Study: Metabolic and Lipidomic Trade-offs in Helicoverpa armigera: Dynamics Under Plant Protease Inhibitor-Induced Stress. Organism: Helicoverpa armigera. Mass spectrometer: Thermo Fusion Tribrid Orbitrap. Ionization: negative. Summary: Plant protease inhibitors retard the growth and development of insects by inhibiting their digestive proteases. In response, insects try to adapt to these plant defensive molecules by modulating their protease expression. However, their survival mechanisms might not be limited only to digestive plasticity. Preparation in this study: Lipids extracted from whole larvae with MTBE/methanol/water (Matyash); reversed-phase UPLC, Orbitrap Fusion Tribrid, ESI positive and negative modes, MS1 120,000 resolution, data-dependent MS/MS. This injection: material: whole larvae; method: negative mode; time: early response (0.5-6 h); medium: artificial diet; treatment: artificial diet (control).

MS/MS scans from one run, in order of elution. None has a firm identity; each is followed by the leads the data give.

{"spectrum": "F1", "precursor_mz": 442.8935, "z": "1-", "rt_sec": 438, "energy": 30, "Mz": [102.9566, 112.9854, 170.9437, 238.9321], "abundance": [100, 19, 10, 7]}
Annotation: Reads as inorganic or metal-containing ion.

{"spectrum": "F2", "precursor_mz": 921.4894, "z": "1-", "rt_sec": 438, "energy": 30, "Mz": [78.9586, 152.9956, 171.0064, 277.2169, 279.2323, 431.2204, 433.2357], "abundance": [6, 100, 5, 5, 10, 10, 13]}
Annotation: [M-H]- of C45H80O15P2; a weak lead is CCC=CC=CC=CCCCCCCCCCC(=O)OCC(O)COP(=O)(O)OCC(O)COP(=O)(O)OCC(O)COC(=O)CCCCCCCCC=CC=CCCCCC or something close to it. Class: Glycerophospholipids.
Chance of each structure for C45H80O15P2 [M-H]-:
0.42 CCC=CC=CC=CCCCCCCCCCC(=O)OCC(O)COP(=O)(O)OCC(O)COP(=O)(O)OCC(O)COC(=O)CCCCCCCCC=CC=CCCCCC
0.58 none of these

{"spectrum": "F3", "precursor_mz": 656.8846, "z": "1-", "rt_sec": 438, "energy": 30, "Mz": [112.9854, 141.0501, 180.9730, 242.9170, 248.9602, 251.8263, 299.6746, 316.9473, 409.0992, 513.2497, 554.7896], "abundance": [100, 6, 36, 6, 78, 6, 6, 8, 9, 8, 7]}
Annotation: Reads as inorganic or metal-containing ion.

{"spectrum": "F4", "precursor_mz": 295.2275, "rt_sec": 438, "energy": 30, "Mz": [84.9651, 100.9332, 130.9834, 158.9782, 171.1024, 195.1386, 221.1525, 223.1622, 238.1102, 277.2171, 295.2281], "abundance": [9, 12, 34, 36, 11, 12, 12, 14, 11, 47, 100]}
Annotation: Mass differences fit H2O to 277.2171. The ion is C18H31O3-.

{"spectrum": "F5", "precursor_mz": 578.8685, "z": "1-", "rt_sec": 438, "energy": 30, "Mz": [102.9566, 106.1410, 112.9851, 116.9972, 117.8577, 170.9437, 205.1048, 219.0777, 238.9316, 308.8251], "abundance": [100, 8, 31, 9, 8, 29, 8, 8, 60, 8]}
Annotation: Reads as inorganic or metal-containing ion.

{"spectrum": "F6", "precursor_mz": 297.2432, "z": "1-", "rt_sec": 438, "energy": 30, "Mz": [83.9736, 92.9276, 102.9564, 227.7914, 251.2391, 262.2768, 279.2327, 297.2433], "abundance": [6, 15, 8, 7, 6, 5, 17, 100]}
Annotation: Mass differences fit H2O to 279.2327. Best ion formula, uncertain: C18H33O3-.

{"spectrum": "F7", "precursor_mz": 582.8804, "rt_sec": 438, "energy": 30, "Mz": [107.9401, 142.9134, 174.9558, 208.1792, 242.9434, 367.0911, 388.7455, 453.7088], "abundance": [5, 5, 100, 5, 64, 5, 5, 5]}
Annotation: Reads as inorganic or metal-containing ion.

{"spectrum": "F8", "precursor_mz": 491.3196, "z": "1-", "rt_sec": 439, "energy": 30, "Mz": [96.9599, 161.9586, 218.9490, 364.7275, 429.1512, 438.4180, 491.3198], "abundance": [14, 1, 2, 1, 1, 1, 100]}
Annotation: Likely CCC(C=CC(C)C1CCC2C3CC=C4CC(OS(=O)(=O)O)CCC4(C)C3CCC12C)C(C)C or a close isomer (C29H48O4S, [M-H]-). Class: Steroids and steroid derivatives.
Chance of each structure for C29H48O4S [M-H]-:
0.28 CCC(C=CC(C)C1CCC2C3CC=C4CC(OS(=O)(=O)O)CCC4(C)C3CCC12C)C(C)C
0.11 Hymenosulfate, CC(=CC(C)C1CCC2C3CC=C4CC(OS(=O)(=O)O)CCC4(C)C3CCC12C)C(C)C(C)C
0.09 C=C(C)C(C)C(C)CC(C)C1CCC2C3CC=C4CC(OS(=O)(=O)O)CCC4(C)C3CCC12C
0.05 CC(C)C(CCC(C)C1CCC2C3CC=C4C5CC5(C)CCC4(C)C3CCC12C)OS(=O)(=O)O
0.03 C=C(C)C(C)C=CC(C)C1CCC2(C)C3CCC4CC(OS(=O)(=O)O)CCC4(C)C3CCC12C
0.44 none of these
